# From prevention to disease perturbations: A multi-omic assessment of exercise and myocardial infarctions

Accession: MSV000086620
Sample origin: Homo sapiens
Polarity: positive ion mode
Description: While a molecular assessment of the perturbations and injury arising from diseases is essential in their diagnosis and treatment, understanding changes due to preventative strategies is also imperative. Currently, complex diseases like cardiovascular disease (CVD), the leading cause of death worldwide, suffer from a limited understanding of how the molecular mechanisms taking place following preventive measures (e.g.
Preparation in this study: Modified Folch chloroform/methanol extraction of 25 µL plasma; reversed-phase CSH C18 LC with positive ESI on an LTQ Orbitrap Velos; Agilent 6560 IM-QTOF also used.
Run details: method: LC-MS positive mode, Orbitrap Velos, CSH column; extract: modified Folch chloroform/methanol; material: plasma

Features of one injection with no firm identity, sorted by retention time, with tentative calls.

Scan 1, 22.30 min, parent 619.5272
# MAJOR (> 40 %)
527.4825 [C36H63O2+ (C3H8O3 lost)]; 545.4930 [C36H65O3+ (C3H6O2 lost)]; 601.5191 [C39H69O4+ (H2O lost)]; 619.5294 [C39H71O5+ precursor]
# MODERATE (10–40 %)
95.0852 [C7H11+]; 97.1009 [C7H13+]; 109.1011 [C8H13+]; 121.1011 [C9H13+]; 123.1168 [C9H15+]; 135.1169 [C10H15+]; 149.1324 [C11H17+]; 528.4855; 546.4963; 602.5225
# MINOR (≤ 10 %)
111.1167 [C8H15+]; 147.1169 [C11H15+]; 263.2371 [C18H31O+]; 509.4714 [C36H61O+ (C3H10O4 lost)]
Identity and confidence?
Ion C39H71O5+, likely [M+H]+ of C39H70O5; structure open.

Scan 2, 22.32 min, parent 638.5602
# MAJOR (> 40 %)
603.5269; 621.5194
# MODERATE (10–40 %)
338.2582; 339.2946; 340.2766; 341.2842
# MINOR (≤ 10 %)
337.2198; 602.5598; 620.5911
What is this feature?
Ion formula probably C39H74NO5+. The selected precursor is its M+2 isotope peak.

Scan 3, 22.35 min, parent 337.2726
# MAJOR (> 40 %)
337.2735 [C21H37O3+ precursor]
# MODERATE (10–40 %)
95.0851 [C7H11+]; 109.1009 [C8H13+]; 263.2367 [C18H31O+ (C3H6O2 lost)]
# MINOR (≤ 10 %)
93.0695 [C7H9+]; 97.1008 [C7H13+]; 107.0853 [C8H11+]; 121.1010 [C9H13+]; 123.1167 [C9H15+]; 133.1010 [C10H13+]; 135.1167 [C10H15+]; 137.1323 [C10H17+]; 147.1167 [C11H15+ (C10H22O3 lost)]; 149.1323 [C11H17+ (C10H20O3 lost)]; 161.1322 [C12H17+ (C9H20O3 lost)]; 163.1479 [C12H19+ (C9H18O3 lost)]; 175.1478 [C13H19+ (C8H18O3 lost)]; 245.2262 [C18H29+ (C3H8O3 lost)]
Identity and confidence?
Probably MG 18:2, C21H38O4, as [M+H-H2O]+.

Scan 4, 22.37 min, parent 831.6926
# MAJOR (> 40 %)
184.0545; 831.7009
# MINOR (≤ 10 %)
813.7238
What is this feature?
Ion formula probably C47H96N2O7P+. This scan alone may not settle the call.

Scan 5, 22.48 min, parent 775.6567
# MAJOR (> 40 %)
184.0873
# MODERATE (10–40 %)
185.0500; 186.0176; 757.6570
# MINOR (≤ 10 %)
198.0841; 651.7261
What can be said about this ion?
A weak lead: SM 39:1;O2, C44H89N2O6P, [M+H]+. The selected precursor is its M+2 isotope peak.

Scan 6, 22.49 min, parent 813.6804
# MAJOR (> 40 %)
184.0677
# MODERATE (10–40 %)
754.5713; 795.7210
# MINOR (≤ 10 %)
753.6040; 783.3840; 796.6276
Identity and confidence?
The ion is C47H94N2O6P+.

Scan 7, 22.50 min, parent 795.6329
# MAJOR (> 40 %)
612.5687; 613.5723; 736.5609 [C41H80NNaO6P+ (C3H9N lost)]
# MODERATE (10–40 %)
146.9818 [C2H5NaO4P+]; 737.5647
# MINOR (≤ 10 %)
184.0733; 795.6356 [C44H89N2NaO6P+ precursor]
What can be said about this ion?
Ion C44H89N2NaO6P+, likely [M+Na]+ of C44H89N2O6P; structure open.

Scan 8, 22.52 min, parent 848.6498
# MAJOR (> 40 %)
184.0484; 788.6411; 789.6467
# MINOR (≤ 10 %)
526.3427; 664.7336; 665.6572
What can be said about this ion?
Ion formula probably C50H91NO7P+. This scan alone may not settle the call.
